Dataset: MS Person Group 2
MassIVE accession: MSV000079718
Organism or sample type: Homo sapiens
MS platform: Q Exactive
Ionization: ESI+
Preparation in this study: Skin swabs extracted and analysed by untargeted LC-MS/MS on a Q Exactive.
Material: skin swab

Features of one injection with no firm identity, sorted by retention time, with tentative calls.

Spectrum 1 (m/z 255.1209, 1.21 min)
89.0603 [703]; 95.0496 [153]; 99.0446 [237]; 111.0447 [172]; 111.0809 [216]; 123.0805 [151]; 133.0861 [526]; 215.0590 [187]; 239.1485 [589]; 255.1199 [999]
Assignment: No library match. No confident formula. By mass alone: 123.0805 C8H11O+, 111.0809 C7H11O+, 99.0446 C5H7O2+, 89.0603 C4H9O2+.

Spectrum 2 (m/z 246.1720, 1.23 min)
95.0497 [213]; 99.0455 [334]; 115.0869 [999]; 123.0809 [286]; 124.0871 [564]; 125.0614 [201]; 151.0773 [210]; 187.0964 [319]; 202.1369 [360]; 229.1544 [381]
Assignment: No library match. No confident formula. By mass alone: 124.0871 C6H10N3+.

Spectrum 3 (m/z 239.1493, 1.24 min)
89.0602 [999] C4H9O2+; 95.0496 [123] C6H7O+; 99.0446 [168] C5H7O2+; 123.0808 [176] C8H11O+; 133.0860 [478]; 137.0234 [166]; 179.0704 [174]; 193.0855 [113]; 195.1226 [210] C8H19O5+; 221.0804 [164]
Assignment: Tentative composition C10H23O6+. Confidence 0.60.
Structure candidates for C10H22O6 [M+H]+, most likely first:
  pentaethylene glycol, OCCOCCOCCOCCOCCO (43%)
  other (57%)

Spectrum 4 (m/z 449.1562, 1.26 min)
84.0449 [171] C4H6NO+; 123.0441 [78] C7H7O2+; 130.0500 [731] C5H8NO3+; 131.0534 [50]; 139.0389 [47] C7H7O3+; 147.0764 [999] C5H11N2O3+; 148.0804 [78]; 151.0389 [247] C8H7O3+; 303.0860 [443] C16H15O6+; 304.0898 [80]
Assignment: C21H25N2O9+; most likely C21H24N2O9 as [M+H]+. No structure assigned. Confidence 0.88.
Structure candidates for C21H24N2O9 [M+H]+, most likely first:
  NC(=O)CCC(NCc1c(O)cc(O)c2c1OC(c1ccc(O)c(O)c1)C(O)C2)C(=O)O (in silico) (15%)
  other (85%)

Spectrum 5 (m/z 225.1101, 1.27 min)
95.0496 [107] C6H7O+; 99.0445 [87] C5H7O2+; 109.0651 [86] C7H9O+; 111.0807 [100] C7H11O+; 114.0917 [97]; 123.0807 [64] C8H11O+; 149.0961 [98] C10H13O+; 151.0753 [73] C9H11O2+; 207.1030 [92]; 225.1096 [999] C10H18NaO4+ precursor
Assignment: Tentative composition C10H18NaO4+. This scan alone may not settle the call. Confidence 0.83.

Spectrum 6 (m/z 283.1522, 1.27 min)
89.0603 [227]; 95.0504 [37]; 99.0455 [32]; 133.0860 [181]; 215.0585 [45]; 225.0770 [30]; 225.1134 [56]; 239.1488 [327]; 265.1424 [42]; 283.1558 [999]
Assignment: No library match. No confident formula. Mass differences fit H2O to 265.1424. By mass alone: 89.0603 C4H9O2+.

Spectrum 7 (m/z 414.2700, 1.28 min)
86.0976 [55]; 89.0612 [77]; 114.0917 [297] C6H12NO+; 132.1020 [108] C6H14NO2+; 176.1303 [69]; 220.1578 [144]; 264.1805 [601] C12H26NO5+; 265.1878 [84]; 396.2580 [108]; 414.2697 [999] C18H40NO9+ precursor
Assignment: C18H40NO9+; most likely C18H39NO9 as [M+H]+. No structure assigned. This scan alone may not settle the call. Confidence 0.77.
Structure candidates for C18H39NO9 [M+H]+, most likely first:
  OCCOCCOCCNCCOCCOCCOCCOCCOCCO (14%)
  OCCOCCOCCN(CCOCCOCCO)CCOCCOCCO (8%)
  other (78%)

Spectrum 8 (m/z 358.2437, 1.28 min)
89.0603 [619] C4H9O2+; 101.0602 [961] C5H9O2+; 102.0918 [363]; 133.0862 [249]; 145.0860 [474] C7H13O3+; 163.0964 [151] C7H15O4+; 195.1229 [158] C8H19O5+; 207.1257 [170]; 313.1856 [999] C13H29O8+; 314.1888 [163]
Assignment: Tentative composition C15H36NO8+. This scan alone may not settle the call. Confidence 0.80.

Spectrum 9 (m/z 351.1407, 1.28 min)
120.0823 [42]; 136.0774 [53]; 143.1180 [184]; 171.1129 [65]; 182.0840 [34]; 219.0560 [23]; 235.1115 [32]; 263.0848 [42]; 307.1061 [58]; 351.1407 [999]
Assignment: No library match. No confident formula. By mass alone: 171.1129 C8H15N2O2+, 143.1180 C7H15N2O+.

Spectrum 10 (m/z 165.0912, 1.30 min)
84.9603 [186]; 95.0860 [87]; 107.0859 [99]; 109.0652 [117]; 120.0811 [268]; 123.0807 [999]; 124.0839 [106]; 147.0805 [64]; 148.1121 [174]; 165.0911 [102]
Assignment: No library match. Candidate ion formulas, none certain: C10H13O2+ 0.86. If C10H13O2+: assigned ions: 147.0805 C10H11O+, 123.0807 C8H11O+, 109.0652 C7H9O+, 107.0859 C8H11+, 95.0860 C7H11+. Mass differences fit C2H2O to 123.0807.

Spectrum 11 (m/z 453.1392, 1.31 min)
85.0290 [178] C4H5O2+; 97.0297 [60]; 123.0443 [567] C7H7O2+; 127.0404 [53]; 139.0390 [999] C7H7O3+; 140.0424 [95]; 147.0441 [128] C9H7O2+; 151.0405 [56]; 165.0548 [211] C9H9O3+; 291.0865 [134] C15H15O6+
Assignment: [M+H]+ of C21H24O11; a weak lead is Catechin 7-O-glucopyranoside, OCC1OC(Oc2cc(O)c3c(c2)OC(c2ccc(O)c(O)c2)C(O)C3)C(O)C(O)C1O or something close to it. Confidence 0.50.
Structure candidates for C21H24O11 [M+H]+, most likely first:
  Catechin 7-O-glucopyranoside, OCC1OC(Oc2cc(O)c3c(c2)OC(c2ccc(O)c(O)c2)C(O)C3)C(O)C(O)C1O (50%)
  Catechin-5-O-glucoside, OCC1OC(Oc2cc(O)cc3c2CC(O)C(c2ccc(O)c(O)c2)O3)C(O)C(O)C1O (17%)
  Catechin 4'-O-glucopyranoside, OCC1OC(Oc2ccc(C3Oc4cc(O)cc(O)c4CC3O)cc2O)C(O)C(O)C1O (7%)
  Catechin 3'-glucoside, OCC1OC(Oc2cc(C3Oc4cc(O)cc(O)c4CC3O)ccc2O)C(O)C(O)C1O (5%)
  other (21%)

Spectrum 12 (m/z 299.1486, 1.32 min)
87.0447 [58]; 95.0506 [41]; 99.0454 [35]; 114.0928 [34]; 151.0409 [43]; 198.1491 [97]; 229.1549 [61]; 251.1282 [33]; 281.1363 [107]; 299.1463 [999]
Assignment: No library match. No confident formula. By mass alone: 87.0447 C4H7O2+.

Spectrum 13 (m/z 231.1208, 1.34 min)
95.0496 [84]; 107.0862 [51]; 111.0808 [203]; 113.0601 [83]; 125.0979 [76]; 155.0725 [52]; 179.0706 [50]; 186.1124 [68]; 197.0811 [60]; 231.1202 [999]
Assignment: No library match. No confident formula. By mass alone: 107.0862 C8H11+.

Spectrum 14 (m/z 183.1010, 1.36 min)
93.0704 [100] C7H9+; 95.0496 [118] C6H7O+; 95.0860 [127] C7H11+; 109.0652 [102] C7H9O+; 113.9639 [254]; 123.0806 [999] C8H11O+; 124.0839 [98]; 131.9743 [120]; 165.0909 [208] C10H13O2+; 183.1000 [171] C10H15O3+ precursor
Assignment: C10H15O3+; most likely C10H14O3 as [M+H]+. No structure assigned. Confidence 0.82.

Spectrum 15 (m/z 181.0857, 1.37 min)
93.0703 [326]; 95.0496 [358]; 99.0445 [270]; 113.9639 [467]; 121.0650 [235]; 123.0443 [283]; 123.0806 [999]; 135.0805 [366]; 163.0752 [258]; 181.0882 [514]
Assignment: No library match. No confident formula. Mass differences fit H2O to 163.0752, CH2O2 to 135.0805, C2H4O2 to 121.0650. By mass alone: 135.0805 C9H11O+, 123.0806 C8H11O+, 123.0443 C7H7O2+, 121.0650 C8H9O+, 99.0445 C5H7O2+, 95.0496 C6H7O+, 93.0703 C7H9+.

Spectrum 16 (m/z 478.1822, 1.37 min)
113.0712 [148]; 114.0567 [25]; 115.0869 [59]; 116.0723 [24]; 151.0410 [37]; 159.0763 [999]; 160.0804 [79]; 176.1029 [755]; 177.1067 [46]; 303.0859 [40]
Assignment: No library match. No confident formula. By mass alone: 159.0763 C6H11N2O3+, 115.0869 C5H11N2O+, 113.0712 C5H9N2O+.

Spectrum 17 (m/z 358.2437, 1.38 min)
89.0602 [833] C4H9O2+; 101.0601 [433] C5H9O2+; 102.0917 [361]; 133.0860 [727]; 145.0859 [321] C7H13O3+; 151.0965 [198] C6H15O4+; 207.1227 [125]; 211.1804 [301]; 313.1853 [999] C13H29O8+; 314.1887 [219]
Assignment: Tentative composition C15H36NO8+. This scan alone may not settle the call. Confidence 0.82.

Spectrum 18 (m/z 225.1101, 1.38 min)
95.0496 [125] C6H7O+; 100.1125 [525]; 103.0757 [126] C5H11O2+; 109.0651 [121] C7H9O+; 123.0807 [112] C8H11O+; 149.0961 [122] C10H13O+; 155.0702 [129] C8H11O3+; 181.0495 [133]; 209.1647 [178]; 225.1096 [999] C10H18NaO4+ precursor
Assignment: C10H18NaO4+; most likely C10H18O4 as [M+Na]+. No structure assigned. Confidence 0.76.

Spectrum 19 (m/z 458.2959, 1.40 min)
89.0612 [85]; 96.0821 [35]; 114.0917 [154] C6H12NO+; 202.1436 [185] C10H20NO3+; 246.1700 [104] C12H24NO4+; 308.2066 [366] C14H30NO6+; 309.2098 [59]; 352.2327 [491] C16H34NO7+; 353.2355 [109]; 458.2957 [999] C20H44NO10+ precursor
Assignment: C20H44NO10+; most likely C20H43NO10 as [M+H]+. No structure assigned. Confidence 0.79.
Structure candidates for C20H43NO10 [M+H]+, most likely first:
  OCCOCCOCCOCCN(CCOCCOCCO)CCOCCOCCO (in silico) (15%)
  OCCOCCOCCOCCN(CCOCCO)CCOCCOCCOCCO (in silico) (3%)
  other (82%)

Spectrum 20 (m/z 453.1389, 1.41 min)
85.0290 [137] C4H5O2+; 97.0289 [42] C5H5O2+; 123.0443 [477] C7H7O2+; 127.0389 [44] C6H7O3+; 139.0390 [999] C7H7O3+; 140.0422 [70]; 147.0441 [142] C9H7O2+; 165.0546 [171] C9H9O3+; 273.0760 [44] C15H13O5+; 291.0862 [192] C15H15O6+
Assignment: [M+H]+ of C21H24O11; a weak lead is Catechin 7-O-glucopyranoside, OCC1OC(Oc2cc(O)c3c(c2)OC(c2ccc(O)c(O)c2)C(O)C3)C(O)C(O)C1O or something close to it. Class: Flavonoids. Confidence 0.50.
Structure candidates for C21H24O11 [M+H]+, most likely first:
  Catechin 7-O-glucopyranoside, OCC1OC(Oc2cc(O)c3c(c2)OC(c2ccc(O)c(O)c2)C(O)C3)C(O)C(O)C1O (50%)
  Catechin-5-O-glucoside, OCC1OC(Oc2cc(O)cc3c2CC(O)C(c2ccc(O)c(O)c2)O3)C(O)C(O)C1O (17%)
  Catechin 4'-O-glucopyranoside, OCC1OC(Oc2ccc(C3Oc4cc(O)cc(O)c4CC3O)cc2O)C(O)C(O)C1O (7%)
  Catechin 3'-glucoside, OCC1OC(Oc2cc(C3Oc4cc(O)cc(O)c4CC3O)ccc2O)C(O)C(O)C1O (5%)
  other (21%)

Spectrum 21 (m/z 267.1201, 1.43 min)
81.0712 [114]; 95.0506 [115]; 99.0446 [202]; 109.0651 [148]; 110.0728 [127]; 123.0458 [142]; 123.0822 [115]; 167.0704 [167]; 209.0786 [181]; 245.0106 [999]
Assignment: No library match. No confident formula. By mass alone: 109.0651 C7H9O+, 99.0446 C5H7O2+.

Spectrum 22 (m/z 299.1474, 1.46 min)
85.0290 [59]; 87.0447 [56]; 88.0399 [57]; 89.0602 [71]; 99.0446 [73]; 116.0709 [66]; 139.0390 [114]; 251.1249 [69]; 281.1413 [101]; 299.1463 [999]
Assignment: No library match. No confident formula. By mass alone: 139.0390 C7H7O3+, 116.0709 C5H10NO2+, 99.0446 C5H7O2+, 89.0602 C4H9O2+, 88.0399 C3H6NO2+, 87.0447 C4H7O2+, 85.0290 C4H5O2+.

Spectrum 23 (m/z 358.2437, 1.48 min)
84.0458 [127]; 86.0970 [141]; 89.0602 [999] C4H9O2+; 101.0612 [270]; 102.0917 [170]; 133.0860 [307]; 145.0859 [501] C7H13O3+; 207.1225 [130]; 313.1856 [720] C13H29O8+; 314.1946 [143]
Assignment: C15H36NO8+; most likely C15H32O8 as [M+NH4]+. No structure assigned. This scan alone may not settle the call. Confidence 0.76.

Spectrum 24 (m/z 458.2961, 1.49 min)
89.0603 [69] C4H9O2+; 114.0916 [123] C6H12NO+; 202.1438 [95] C10H20NO3+; 246.1696 [54] C12H24NO4+; 264.1803 [309] C12H26NO5+; 308.2064 [215] C14H30NO6+; 352.2325 [296] C16H34NO7+; 353.2360 [69]; 396.2587 [90] C18H38NO8+; 458.2956 [999] C20H44NO10+ precursor
Assignment: C20H44NO10+; most likely C20H43NO10 as [M+H]+. No structure assigned. Confidence 0.80.
Structure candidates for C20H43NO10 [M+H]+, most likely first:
  OCCOCCOCCOCCN(CCOCCOCCO)CCOCCOCCO (in silico) (15%)
  OCCOCCOCCOCCN(CCOCCO)CCOCCOCCOCCO (in silico) (3%)
  other (82%)

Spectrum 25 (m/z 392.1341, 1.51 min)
123.0443 [179] C7H7O2+; 139.0390 [99] C7H7O3+; 147.0441 [81] C9H7O2+; 149.0233 [661] C8H5O3+; 150.0268 [102]; 151.0390 [712] C8H7O3+; 165.0547 [75] C9H9O3+; 181.0495 [89] C9H9O4+; 303.0861 [999] C16H15O6+; 304.0894 [227]
Assignment: C19H22NO8+; most likely C19H18O8 as [M+NH4]+. No structure assigned. Confidence 0.89.

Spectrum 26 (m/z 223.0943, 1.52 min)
95.0496 [29] C6H7O+; 99.0455 [31]; 111.0807 [56] C7H11O+; 123.0806 [41] C8H11O+; 149.0981 [31]; 177.0910 [63]; 205.0847 [29] C10H14NaO3+; 207.0996 [30]; 207.1377 [35]; 223.0942 [999] C10H16NaO4+ precursor
Assignment: Tentative composition C10H16NaO4+. Confidence 0.69.

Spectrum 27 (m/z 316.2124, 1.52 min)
86.0969 [97] C5H12N+; 87.0446 [181] C4H7O2+; 123.1170 [90] C9H15+; 139.0390 [228] C7H7O3+; 159.0652 [193] C7H11O4+; 159.0769 [114]; 176.0914 [216] C7H14NO4+; 216.1230 [840] C10H18NO4+; 217.1264 [128]; 316.2110 [999] C16H30NO5+ precursor
Assignment: Tentative composition C16H30NO5+. Confidence 0.71.
Structure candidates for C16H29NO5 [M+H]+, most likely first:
  COC(=O)CCC(=O)OCCN1C(C)(C)CC(O)CC1(C)C (42%)
  other (58%)

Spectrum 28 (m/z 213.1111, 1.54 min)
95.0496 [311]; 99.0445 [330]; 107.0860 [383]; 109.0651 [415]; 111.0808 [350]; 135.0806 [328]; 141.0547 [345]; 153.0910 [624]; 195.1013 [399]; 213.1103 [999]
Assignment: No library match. No confident formula. Mass differences fit H2O to 195.1013, C2H4O2 to 153.0910. By mass alone: 141.0547 C7H9O3+, 135.0806 C9H11O+, 111.0808 C7H11O+, 109.0651 C7H9O+, 107.0860 C8H11+, 99.0445 C5H7O2+, 95.0496 C6H7O+.

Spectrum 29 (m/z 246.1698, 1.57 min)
85.0290 [795] C4H5O2+; 86.0970 [999] C5H12N+; 87.1002 [117]; 115.0869 [110]; 124.0873 [90]; 165.0912 [113] C10H13O2+; 183.1019 [204] C10H15O3+; 187.0966 [183] C9H15O4+; 188.0706 [216]; 246.1695 [380] C12H24NO4+ precursor
Assignment: Tentative composition C12H24NO4+. Confidence 0.90.

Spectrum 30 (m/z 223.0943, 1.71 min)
85.0654 [102] C5H9O+; 95.0496 [151] C6H7O+; 99.0445 [188] C5H7O2+; 109.0652 [103] C7H9O+; 123.0807 [122] C8H11O+; 149.0981 [128]; 161.0961 [89]; 165.0910 [153] C10H13O2+; 207.1378 [137]; 223.0941 [999] C10H16NaO4+ precursor
Assignment: C10H16NaO4+; most likely C10H16O4 as [M+Na]+. No structure assigned. This scan alone may not settle the call. Confidence 0.82.

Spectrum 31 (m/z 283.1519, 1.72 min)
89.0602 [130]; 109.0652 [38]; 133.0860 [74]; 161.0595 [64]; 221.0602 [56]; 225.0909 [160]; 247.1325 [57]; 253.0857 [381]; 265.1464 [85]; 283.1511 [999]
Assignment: Tentative composition C13H24NaO5+.

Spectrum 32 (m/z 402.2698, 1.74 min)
89.0602 [999] C4H9O2+; 101.0601 [359] C5H9O2+; 133.0860 [804]; 139.0390 [327] C7H7O3+; 145.0859 [369] C7H13O3+; 195.1228 [146] C8H19O5+; 202.1073 [289] C9H16NO4+; 252.0864 [347]; 357.2116 [793] C15H33O9+; 358.2154 [189]
Assignment: Tentative composition C17H40NO9+. Confidence 0.63.

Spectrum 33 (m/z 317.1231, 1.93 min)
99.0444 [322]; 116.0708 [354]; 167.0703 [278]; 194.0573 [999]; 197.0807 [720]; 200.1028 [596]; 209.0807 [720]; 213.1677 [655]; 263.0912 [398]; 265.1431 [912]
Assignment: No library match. No confident formula. Mass differences fit 3 H2O to 263.0912. By mass alone: 116.0708 C5H10NO2+, 99.0444 C5H7O2+.

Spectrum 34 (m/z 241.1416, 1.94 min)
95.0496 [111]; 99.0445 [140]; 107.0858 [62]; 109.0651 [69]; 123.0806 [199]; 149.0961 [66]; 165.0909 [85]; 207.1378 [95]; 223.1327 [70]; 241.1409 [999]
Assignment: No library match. No confident formula. By mass alone: 149.0961 C10H13O+, 123.0806 C8H11O+.
